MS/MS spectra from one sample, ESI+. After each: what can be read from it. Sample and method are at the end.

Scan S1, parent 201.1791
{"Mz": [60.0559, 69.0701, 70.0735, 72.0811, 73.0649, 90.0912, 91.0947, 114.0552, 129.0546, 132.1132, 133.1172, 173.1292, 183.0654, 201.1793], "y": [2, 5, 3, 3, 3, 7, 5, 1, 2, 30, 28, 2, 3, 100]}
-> C10H22N3O+; most likely C10H21N3O as [M+H]+. No structure assigned. Class: Organonitrogen compounds. The selected precursor is its M+1 isotope peak. Confidence 0.91. RT 541 s.

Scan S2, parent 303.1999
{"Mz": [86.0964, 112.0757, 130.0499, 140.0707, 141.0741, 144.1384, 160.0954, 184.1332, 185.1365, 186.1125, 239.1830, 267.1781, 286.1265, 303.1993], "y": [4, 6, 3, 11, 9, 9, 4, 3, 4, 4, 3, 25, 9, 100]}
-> Neutral losses: 2 H2O to 267.1781, CH2O2 + H2O to 239.1830. By mass alone: 144.1384 C8H18NO+, 86.0964 C5H12N+. Possible markers: 86.0964 (leucine or isoleucine immonium). RT 563 s.

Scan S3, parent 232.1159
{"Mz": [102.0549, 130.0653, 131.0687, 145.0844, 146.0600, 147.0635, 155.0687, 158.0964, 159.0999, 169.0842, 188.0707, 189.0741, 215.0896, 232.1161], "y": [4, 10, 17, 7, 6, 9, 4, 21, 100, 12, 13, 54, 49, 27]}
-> Composition C13H15N2O2+; not identified further. The selected precursor is its M+1 isotope peak. RT 560 s.

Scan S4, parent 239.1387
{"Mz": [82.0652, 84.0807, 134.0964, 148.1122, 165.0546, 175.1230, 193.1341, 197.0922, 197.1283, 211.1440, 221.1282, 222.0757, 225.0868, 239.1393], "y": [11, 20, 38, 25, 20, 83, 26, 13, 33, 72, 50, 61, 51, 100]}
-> C12H19N2O3+; most likely C12H18N2O3 as [M+H]+. No structure assigned. Class: Carboxylic acids and derivatives. Confidence 0.86. RT 556 s.
Ranked candidates for C12H18N2O3 [M+H]+: 2-amino-6-(2-formyl-5-methylpyrrol-1-yl)hexanoic acid, Cc1ccc(C=O)n1CCCCC(N)C(=O)O (in silico) 0.15; something else 0.85
Peak formulas, by exact mass: 82.0652 = C5H8N+; 84.0807 = C5H10N+; 134.0964 = C9H12N+; 148.1122 = C10H14N+ (loss of C2H5NO3); 165.0546 = C9H9O3+ (loss of C3H10N2); 175.1230 = C11H15N2+ (loss of CH2O2 + H2O); 193.1341 = C11H17N2O+ (loss of CH2O2); 197.0922 = C9H13N2O3+ (loss of C3H6); 197.1283 = C10H17N2O2+ (loss of C2H2O); 211.1440 = C11H19N2O2+ (loss of CO); 221.1282 = C12H17N2O2+ (loss of H2O); 239.1393 = C12H19N2O3+ (precursor)

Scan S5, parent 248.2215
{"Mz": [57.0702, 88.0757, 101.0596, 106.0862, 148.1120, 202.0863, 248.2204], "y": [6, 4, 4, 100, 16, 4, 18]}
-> C13H30NO3+; most likely C13H29NO3 as [M+H]+. No structure assigned. Class: Organonitrogen compounds. Confidence 0.80. RT 564 s.
Peak formulas, by exact mass: 57.0702 = C4H9+; 88.0757 = C4H10NO+; 106.0862 = C4H12NO2+; 248.2204 = C13H30NO3+ (precursor)

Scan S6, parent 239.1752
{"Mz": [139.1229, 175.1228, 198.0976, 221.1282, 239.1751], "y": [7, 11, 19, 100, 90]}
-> Ion formula probably C13H23N2O2+. Another ion of the same compound would help confirm this. RT 541 s.

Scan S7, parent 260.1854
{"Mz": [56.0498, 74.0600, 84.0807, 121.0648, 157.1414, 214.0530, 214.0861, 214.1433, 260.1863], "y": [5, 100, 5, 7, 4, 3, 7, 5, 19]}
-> Ion formula probably C13H26NO4+. Confidence 0.63. RT 553 s.
Peak formulas, by exact mass: 56.0498 = C3H6N+; 74.0600 = C3H8NO+; 84.0807 = C5H10N+; 121.0648 = C8H9O+; 214.1433 = C11H20NO3+ (loss of C2H6O); 260.1863 = C13H26NO4+ (precursor)

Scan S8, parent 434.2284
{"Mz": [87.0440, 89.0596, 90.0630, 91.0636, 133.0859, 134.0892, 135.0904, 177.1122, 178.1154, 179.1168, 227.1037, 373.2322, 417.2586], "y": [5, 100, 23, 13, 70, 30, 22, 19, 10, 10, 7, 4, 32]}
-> By mass alone: 133.0859 C6H13O3+, 89.0596 C4H9O2+. Possible markers: 133.0859 (polyethylene glycol unit), 89.0596 (polyethylene glycol unit). RT 562 s.

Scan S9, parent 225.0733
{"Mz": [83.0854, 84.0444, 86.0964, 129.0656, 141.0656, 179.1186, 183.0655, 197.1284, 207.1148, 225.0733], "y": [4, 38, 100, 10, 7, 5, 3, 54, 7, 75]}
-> By mass alone: 129.0656 C5H9N2O2+, 84.0444 C4H6NO+. Possible markers: 84.0444 (glutamate or glutamine fragment). RT 541 s.

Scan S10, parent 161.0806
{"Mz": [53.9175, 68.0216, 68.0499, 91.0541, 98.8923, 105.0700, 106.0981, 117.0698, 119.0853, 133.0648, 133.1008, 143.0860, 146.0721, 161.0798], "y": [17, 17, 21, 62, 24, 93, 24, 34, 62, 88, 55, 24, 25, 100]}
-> By mass alone: 68.0499 C4H6N+. RT 550 s.

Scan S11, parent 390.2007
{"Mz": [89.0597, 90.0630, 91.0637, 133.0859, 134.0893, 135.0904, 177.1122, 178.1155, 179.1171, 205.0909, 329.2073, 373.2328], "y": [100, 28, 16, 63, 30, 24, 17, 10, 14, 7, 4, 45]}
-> By mass alone: 133.0859 C6H13O3+, 89.0597 C4H9O2+. Possible markers: 133.0859 (polyethylene glycol unit), 89.0597 (polyethylene glycol unit). RT 548 s.

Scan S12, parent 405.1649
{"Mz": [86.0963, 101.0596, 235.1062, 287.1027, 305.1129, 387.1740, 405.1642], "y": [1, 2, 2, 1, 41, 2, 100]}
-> Ranked ion formulas (unconfirmed): C20H25N2O7+ (score 0.61, explains 61%). Top candidate: [M+H]+ of C20H24N2O7. RT 542 s.

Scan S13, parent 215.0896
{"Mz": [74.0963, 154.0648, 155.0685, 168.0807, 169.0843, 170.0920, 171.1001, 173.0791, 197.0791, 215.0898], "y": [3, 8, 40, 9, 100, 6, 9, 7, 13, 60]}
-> Composition C13H12NO2+; not identified further. The selected precursor is its M+1 isotope peak. RT 552 s.

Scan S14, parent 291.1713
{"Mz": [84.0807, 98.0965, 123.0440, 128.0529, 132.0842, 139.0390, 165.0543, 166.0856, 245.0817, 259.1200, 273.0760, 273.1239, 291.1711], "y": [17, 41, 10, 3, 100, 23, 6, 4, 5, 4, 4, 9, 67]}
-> Composition C16H23N2O3+; not identified further. RT 555 s.

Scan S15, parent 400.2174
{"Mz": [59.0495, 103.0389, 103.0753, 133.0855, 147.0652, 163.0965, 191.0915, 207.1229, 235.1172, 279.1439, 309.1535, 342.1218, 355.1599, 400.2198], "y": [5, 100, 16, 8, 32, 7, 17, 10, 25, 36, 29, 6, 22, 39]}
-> C16H34NO10+; most likely C16H30O10 as [M+NH4]+. No structure assigned. Class: Carboxylic acids and derivatives. This scan alone may not settle the call. Confidence 0.86. RT 544 s.
Ranked candidates for C16H30O10 [M+NH4]+: COC(=O)CCOCCOCCOCCOCCOCCOCC(=O)O 0.11; CCOC(=O)COCCOCCOCCOCCOCCOCC(=O)O (in silico) 0.09; something else 0.80
Peak formulas, by exact mass: 59.0495 = C3H7O+; 103.0389 = C4H7O3+; 103.0753 = C5H11O2+; 133.0855 = C6H13O3+; 147.0652 = C6H11O4+; 163.0965 = C7H15O4+; 191.0915 = C8H15O5+; 207.1229 = C9H19O5+; 235.1172 = C10H19O6+; 279.1439 = C12H23O7+; 309.1535 = C13H25O8+ (loss of C3H9NO2); 355.1599 = C14H27O10+ (loss of C2H7N); 400.2198 = C16H34NO10+ (precursor)

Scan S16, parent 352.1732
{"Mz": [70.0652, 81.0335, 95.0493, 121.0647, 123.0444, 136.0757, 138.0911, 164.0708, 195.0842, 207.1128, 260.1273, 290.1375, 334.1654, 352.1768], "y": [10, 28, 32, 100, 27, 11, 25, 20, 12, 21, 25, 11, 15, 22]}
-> Ion formula probably C18H26NO6+. Confidence 0.72. RT 554 s.
Peak formulas, by exact mass: 70.0652 = C4H8N+; 81.0335 = C5H5O+; 95.0493 = C6H7O+; 121.0647 = C8H9O+; 123.0444 = C7H7O2+; 136.0757 = C8H10NO+; 138.0911 = C8H12NO+; 164.0708 = C9H10NO2+; 260.1273 = C15H18NO3+ (loss of C3H8O3); 290.1375 = C16H20NO4+ (loss of C2H6O2); 334.1654 = C18H24NO5+ (loss of H2O); 352.1768 = C18H26NO6+ (precursor)

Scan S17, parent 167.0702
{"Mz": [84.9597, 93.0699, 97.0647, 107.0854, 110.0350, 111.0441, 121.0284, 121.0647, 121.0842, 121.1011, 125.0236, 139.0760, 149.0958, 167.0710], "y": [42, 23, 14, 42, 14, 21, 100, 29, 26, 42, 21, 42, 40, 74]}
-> C9H11O3+; most likely C9H10O3 as [M+H]+. No structure assigned. Confidence 0.79. RT 543 s.
Peak formulas, by exact mass: 93.0699 = C7H9+ (loss of C2H2O3); 97.0647 = C6H9O+ (loss of C3H2O2); 111.0441 = C6H7O2+ (loss of C3H4O); 121.0284 = C7H5O2+ (loss of C2H6O); 121.0647 = C8H9O+ (loss of CH2O2); 125.0236 = C6H5O3+ (loss of C3H6); 139.0760 = C8H11O2+ (loss of CO); 167.0710 = C9H11O3+ (precursor)

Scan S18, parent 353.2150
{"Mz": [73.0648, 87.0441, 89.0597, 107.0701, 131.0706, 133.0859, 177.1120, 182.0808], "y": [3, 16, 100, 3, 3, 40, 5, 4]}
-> Composition C16H33O8+; not identified further. Confidence 1.00. RT 548 s.
Ranked candidates: Octaethylene glycol, OCCOCCOCCOCCOCCOCCOCCOCCO as [M+H-H2O]+ 0.29; 1,4,7,10,13,16,19,22-octaoxacyclotetracosane, C1COCCOCCOCCOCCOCCOCCOCCO1 as [M+H]+ 0.29; something else 0.42
Peak formulas, by exact mass: 87.0441 = C4H7O2+; 89.0597 = C4H9O2+; 133.0859 = C6H13O3+; 177.1120 = C8H17O4+

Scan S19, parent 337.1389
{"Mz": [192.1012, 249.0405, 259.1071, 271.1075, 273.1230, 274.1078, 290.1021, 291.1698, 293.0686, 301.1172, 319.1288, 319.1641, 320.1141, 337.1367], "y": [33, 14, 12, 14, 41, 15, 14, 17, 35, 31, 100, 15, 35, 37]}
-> C16H21N2O6+; most likely C16H20N2O6 as [M+H]+. No structure assigned. Confidence 0.73. RT 547 s.
Peak formulas, by exact mass: 192.1012 = C11H14NO2+; 259.1071 = C14H15N2O3+ (loss of C2H6O3); 271.1075 = C15H15N2O3+ (loss of CH6O3); 273.1230 = C15H17N2O3+ (loss of CH2O2 + H2O); 274.1078 = C15H16NO4+ (loss of CH5NO2); 290.1021 = C15H16NO5+ (loss of CH5NO); 301.1172 = C16H17N2O4+ (loss of 2 H2O); 319.1288 = C16H19N2O5+ (loss of H2O); 337.1367 = C16H21N2O6+ (precursor)

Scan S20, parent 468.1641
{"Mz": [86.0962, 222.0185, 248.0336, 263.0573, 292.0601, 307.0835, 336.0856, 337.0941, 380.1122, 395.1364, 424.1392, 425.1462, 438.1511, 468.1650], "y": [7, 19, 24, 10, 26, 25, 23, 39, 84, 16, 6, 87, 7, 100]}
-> Ranked ion formulas (unconfirmed): C25H26NO8+ (score 0.43, explains 91%); C17H30N3O10S+ (score 0.11, explains 95%). By mass alone: 86.0962 C5H12N+. RT 560 s.

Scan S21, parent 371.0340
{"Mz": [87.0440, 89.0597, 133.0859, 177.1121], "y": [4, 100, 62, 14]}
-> Ranked ion formulas (unconfirmed): C9H17NaO12P+ (score 0.71, explains 88%). Top candidate: [M+Na]+ of C9H17O12P. If C9H17NaO12P+: fragment formulas: 133.0859 C6H13O3+, 89.0597 C4H9O2+. RT 547 s.

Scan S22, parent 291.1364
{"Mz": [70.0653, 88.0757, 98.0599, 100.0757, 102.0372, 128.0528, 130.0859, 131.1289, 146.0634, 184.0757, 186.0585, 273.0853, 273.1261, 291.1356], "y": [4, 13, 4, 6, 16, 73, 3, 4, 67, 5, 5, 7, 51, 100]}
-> Ranked ion formulas (unconfirmed): C12H23N2O4S+ (score 0.83, explains 83%). Top candidate: [M+H]+ of C12H22N2O4S. If C12H23N2O4S+: fragments: 273.1261 C12H21N2O3S+, 186.0585 C8H12NO2S+, 146.0634 C6H12NOS+, 128.0528 C6H10NS+, 102.0372 C4H8NS+, 100.0757 C5H10NO+, 98.0599 C5H8NO+, 88.0757 C4H10NO+, 70.0653 C4H8N+. Neutral losses: H2O to 273.1261. RT 542 s.

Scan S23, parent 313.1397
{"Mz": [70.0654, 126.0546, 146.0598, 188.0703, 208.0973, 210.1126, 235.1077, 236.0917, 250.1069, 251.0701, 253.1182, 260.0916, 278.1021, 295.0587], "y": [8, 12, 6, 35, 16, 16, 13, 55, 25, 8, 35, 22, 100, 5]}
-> Ion formula probably C14H21N2O6+. Confidence 0.76. RT 550 s.
Peak formulas, by exact mass: 70.0654 = C4H8N+; 126.0546 = C6H8NO2+; 146.0598 = C9H8NO+; 188.0703 = C11H10NO2+; 208.0973 = C11H14NO3+; 210.1126 = C11H16NO3+; 235.1077 = C12H15N2O3+ (loss of C2H6O3); 236.0917 = C12H14NO4+ (loss of C2H7NO2); 250.1069 = C13H16NO4+ (loss of CH5NO2); 253.1182 = C12H17N2O4+ (loss of C2H4O2); 260.0916 = C14H14NO4+ (loss of 2 H2O + NH3); 278.1021 = C14H16NO5+ (loss of H2O + NH3)

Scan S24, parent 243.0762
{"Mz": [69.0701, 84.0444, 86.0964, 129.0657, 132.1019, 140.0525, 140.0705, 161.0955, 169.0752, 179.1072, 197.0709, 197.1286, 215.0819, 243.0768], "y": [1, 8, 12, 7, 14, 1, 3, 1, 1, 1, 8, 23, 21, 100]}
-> Neutral losses: CO to 215.0819, CH2O2 to 197.0709. By mass alone: 132.1019 C6H14NO2+, 84.0444 C4H6NO+, 69.0701 C5H9+. Possible markers: 84.0444 (glutamate or glutamine fragment). RT 560 s.

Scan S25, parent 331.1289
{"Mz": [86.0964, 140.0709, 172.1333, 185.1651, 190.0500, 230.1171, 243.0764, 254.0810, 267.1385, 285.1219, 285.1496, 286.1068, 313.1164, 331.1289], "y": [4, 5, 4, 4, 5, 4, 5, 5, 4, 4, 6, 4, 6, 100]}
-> Composition C17H19N2O5+; not identified further. Another ion of the same compound would help confirm this. Confidence 0.92. RT 557 s.
Peak formulas, by exact mass: 86.0964 = C5H12N+; 140.0709 = C7H10NO2+; 190.0500 = C10H8NO3+; 230.1171 = C14H16NO2+; 243.0764 = C13H11N2O3+ (loss of C4H8O2); 254.0810 = C15H12NO3+ (loss of C2H7NO2); 286.1068 = C16H16NO4+ (loss of CH3NO); 331.1289 = C17H19N2O5+ (precursor)

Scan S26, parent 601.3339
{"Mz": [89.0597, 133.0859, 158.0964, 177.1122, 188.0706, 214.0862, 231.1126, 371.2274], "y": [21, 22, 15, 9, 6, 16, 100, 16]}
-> Ranked ion formulas (unconfirmed): C29H49N2O11+ (score 0.14, explains 100%). By mass alone: 158.0964 C11H12N+, 133.0859 C6H13O3+, 89.0597 C4H9O2+. Possible markers: 133.0859 (polyethylene glycol unit), 89.0597 (polyethylene glycol unit). RT 549 s.

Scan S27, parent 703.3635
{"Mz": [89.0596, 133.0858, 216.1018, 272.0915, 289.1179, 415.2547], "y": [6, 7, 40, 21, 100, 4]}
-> Ranked ion formulas (unconfirmed): C33H55N2O14+ (score 0.20, explains 90%). By mass alone: 133.0858 C6H13O3+, 89.0596 C4H9O2+. RT 562 s.

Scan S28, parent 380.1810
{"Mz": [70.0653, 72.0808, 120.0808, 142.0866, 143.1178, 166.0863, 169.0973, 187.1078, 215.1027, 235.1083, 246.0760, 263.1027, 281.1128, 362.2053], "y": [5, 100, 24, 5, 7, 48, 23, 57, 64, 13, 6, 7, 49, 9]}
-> Tentatively Val-Asp-Phe, CC(C)C(N)C(=O)NC(CC(=O)O)C(=O)NC(Cc1ccccc1)C(=O)O or a related isomer (C18H25N3O6, [M+H]+). Class: Polypeptides. Confidence 0.57. RT 557 s.
Ranked candidates for C18H25N3O6 [M+H]+: Val-Asp-Phe, CC(C)C(N)C(=O)NC(CC(=O)O)C(=O)NC(Cc1ccccc1)C(=O)O 0.57; something else 0.43
Peak formulas, by exact mass: 70.0653 = C4H8N+; 72.0808 = C4H10N+; 120.0808 = C8H10N+; 142.0866 = C7H12NO2+; 143.1178 = C7H15N2O+; 166.0863 = C9H12NO2+; 169.0973 = C8H13N2O2+; 187.1078 = C8H15N2O3+; 215.1027 = C9H15N2O4+; 235.1083 = C12H15N2O3+; 246.0760 = C13H12NO4+; 263.1027 = C13H15N2O4+; 281.1128 = C13H17N2O5+ (loss of C5H9NO)

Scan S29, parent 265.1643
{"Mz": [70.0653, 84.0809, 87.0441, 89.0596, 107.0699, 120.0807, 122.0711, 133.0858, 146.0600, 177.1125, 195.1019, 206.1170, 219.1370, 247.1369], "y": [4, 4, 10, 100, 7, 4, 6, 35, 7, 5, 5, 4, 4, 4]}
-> Ion formula probably C12H25O6+. Class: Organooxygen compounds. Confidence 0.89. RT 549 s.
Ranked candidates: Hexaethylene glycol, OCCOCCOCCOCCOCCOCCO as [M+H-H2O]+ 0.30; 18-Crown-6, C1COCCOCCOCCOCCOCCO1 as [M+H]+ 0.23; something else 0.47
Peak formulas, by exact mass: 87.0441 = C4H7O2+; 89.0596 = C4H9O2+; 107.0699 = C4H11O3+; 133.0858 = C6H13O3+; 177.1125 = C8H17O4+ (loss of C4H8O2); 195.1019 = C11H15O3+ (loss of CH10O3)

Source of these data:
Species: Homo sapiens
Material: stool
Treatment: vegan diet
Extract: wet
Method: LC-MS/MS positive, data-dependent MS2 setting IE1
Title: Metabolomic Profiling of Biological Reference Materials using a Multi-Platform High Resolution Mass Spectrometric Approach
